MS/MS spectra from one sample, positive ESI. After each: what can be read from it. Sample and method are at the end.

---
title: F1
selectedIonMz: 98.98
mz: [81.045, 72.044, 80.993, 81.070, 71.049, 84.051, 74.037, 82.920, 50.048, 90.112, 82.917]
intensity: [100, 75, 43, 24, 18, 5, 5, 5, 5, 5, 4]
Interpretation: Unassigned. Retention 19.7 min.

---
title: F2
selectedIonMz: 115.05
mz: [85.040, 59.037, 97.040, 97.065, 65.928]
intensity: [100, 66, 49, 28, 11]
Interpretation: Low-mass fragments fit 97.040 C4H5N2O+, 85.040 C3H5N2O+. Retention 19.3 min.

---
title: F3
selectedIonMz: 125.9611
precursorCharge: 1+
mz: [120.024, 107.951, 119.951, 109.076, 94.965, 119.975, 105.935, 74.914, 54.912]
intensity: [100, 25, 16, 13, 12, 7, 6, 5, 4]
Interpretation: Reads as inorganic or metal-containing ion. Retention 19.0 min.

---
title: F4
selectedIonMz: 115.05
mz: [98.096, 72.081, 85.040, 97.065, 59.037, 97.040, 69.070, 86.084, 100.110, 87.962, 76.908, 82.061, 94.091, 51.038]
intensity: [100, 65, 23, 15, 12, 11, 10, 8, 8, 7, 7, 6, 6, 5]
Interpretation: Low-mass fragments fit 97.040 C4H5N2O+, 85.040 C3H5N2O+. Retention 20.4 min.

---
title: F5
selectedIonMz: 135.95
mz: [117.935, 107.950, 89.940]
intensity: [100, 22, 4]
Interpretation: Reads as inorganic or metal-containing ion. Retention 20.2 min.

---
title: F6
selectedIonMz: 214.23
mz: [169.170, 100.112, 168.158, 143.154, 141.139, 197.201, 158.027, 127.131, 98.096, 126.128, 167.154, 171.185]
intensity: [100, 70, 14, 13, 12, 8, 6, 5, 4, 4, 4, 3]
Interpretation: Not annotated. Retention 20.7 min.

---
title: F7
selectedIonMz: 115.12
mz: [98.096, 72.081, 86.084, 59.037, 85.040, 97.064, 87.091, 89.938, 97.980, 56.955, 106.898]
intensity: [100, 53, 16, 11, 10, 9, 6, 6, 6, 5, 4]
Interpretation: Unknown. Retention 20.5 min.

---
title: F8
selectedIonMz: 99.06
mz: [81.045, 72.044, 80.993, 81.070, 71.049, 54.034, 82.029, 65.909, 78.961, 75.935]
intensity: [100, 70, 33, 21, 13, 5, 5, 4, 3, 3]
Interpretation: Not annotated. Retention 18.9 min.

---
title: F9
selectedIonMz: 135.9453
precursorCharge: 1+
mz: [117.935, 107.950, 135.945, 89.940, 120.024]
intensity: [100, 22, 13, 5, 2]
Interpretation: Reads as inorganic or metal-containing ion. Retention 19.6 min.

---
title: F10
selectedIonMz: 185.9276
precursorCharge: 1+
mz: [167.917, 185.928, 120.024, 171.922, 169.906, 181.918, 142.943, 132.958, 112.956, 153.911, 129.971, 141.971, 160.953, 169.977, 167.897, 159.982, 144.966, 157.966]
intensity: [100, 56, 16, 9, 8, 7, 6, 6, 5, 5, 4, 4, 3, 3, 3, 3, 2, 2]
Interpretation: Reads as inorganic or metal-containing ion. Retention 18.8 min.

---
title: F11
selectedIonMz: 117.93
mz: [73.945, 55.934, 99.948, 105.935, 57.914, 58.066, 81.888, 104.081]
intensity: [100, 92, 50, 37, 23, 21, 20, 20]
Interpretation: Reads as inorganic or metal-containing ion. Retention 18.9 min.

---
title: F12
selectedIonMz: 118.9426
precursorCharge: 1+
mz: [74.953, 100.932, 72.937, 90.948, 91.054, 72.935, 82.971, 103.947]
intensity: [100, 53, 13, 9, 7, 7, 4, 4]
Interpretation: Reads as inorganic or metal-containing ion. Retention 19.8 min.

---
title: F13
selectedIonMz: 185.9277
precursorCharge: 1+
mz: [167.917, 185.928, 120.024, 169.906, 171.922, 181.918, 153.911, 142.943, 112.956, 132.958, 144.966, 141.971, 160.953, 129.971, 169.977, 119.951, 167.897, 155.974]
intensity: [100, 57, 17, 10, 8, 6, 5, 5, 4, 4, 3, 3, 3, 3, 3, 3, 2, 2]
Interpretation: Reads as inorganic or metal-containing ion. Retention 19.9 min.

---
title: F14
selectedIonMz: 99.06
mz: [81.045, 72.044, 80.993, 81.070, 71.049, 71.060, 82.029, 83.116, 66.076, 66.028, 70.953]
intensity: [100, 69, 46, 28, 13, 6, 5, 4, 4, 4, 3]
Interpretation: Unknown. Retention 19.5 min.

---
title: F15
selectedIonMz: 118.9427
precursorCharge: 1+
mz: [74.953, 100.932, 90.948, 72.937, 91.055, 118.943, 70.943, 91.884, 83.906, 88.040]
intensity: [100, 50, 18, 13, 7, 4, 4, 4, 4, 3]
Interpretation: Reads as inorganic or metal-containing ion. Retention 18.7 min.

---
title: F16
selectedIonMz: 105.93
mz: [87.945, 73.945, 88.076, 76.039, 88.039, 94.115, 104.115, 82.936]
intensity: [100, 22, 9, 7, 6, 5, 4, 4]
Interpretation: Reads as inorganic or metal-containing ion. Retention 19.9 min.

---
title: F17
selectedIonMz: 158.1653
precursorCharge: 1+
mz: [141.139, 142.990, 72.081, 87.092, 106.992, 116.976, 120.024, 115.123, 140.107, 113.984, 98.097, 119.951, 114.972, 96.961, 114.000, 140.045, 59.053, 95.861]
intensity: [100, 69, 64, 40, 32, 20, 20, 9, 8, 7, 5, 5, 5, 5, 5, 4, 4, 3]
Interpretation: Low-mass fragments fit 141.139 C8H17N2+, 115.123 C6H15N2+, 98.097 C6H12N+, 87.092 C4H11N2+, 72.081 C4H10N+. Retention 20.3 min.

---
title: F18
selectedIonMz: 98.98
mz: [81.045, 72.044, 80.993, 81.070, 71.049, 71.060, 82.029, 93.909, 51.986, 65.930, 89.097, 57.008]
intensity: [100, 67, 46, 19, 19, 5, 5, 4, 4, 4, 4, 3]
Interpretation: No confident match or formula. Retention 19.1 min.

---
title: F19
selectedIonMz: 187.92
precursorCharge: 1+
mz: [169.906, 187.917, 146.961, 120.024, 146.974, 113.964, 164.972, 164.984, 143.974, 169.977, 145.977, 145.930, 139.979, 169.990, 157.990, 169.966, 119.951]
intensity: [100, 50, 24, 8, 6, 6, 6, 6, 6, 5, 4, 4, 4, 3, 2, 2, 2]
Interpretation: Reads as inorganic or metal-containing ion. Retention 19.1 min.

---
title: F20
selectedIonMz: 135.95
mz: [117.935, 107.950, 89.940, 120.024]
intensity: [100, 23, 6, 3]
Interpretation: Reads as inorganic or metal-containing ion. Retention 18.5 min.

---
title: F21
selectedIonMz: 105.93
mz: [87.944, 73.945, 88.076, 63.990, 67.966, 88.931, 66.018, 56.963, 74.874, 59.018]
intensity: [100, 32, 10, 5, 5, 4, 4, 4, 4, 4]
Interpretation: Reads as inorganic or metal-containing ion. Retention 18.8 min.

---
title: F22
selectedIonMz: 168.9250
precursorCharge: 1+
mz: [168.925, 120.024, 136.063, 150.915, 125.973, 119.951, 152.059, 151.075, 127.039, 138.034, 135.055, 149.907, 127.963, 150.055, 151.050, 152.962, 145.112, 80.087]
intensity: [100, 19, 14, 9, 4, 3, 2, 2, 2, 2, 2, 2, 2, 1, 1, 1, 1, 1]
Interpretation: No annotation. Retention 18.8 min.

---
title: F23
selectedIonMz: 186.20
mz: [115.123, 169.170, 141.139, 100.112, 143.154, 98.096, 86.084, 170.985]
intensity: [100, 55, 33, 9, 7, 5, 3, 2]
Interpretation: No confident match or formula. Retention 20.5 min.

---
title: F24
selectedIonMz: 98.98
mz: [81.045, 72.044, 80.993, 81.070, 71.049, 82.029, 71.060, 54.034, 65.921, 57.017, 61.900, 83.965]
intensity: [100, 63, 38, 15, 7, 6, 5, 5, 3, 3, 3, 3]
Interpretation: Unknown. Retention 18.5 min.

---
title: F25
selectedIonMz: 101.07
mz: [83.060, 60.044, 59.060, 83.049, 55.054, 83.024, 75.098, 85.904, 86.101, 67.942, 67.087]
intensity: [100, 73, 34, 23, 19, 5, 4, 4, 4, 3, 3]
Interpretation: Low-mass fragments fit 83.060 C4H7N2+, 60.044 C2H6NO+, 59.060 C2H7N2+, 55.054 C4H7+. Retention 19.6 min.

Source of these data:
Source given for the study: environmental samples
MS platform: LTQ Orbitrap Velos Pro
Treatment: DBNPA biocide
Health: hydraulic fracturing unimpacted
Setting: West Elk stream
Material: stream water
Time: day 28
Microcosm type: biotic
Title: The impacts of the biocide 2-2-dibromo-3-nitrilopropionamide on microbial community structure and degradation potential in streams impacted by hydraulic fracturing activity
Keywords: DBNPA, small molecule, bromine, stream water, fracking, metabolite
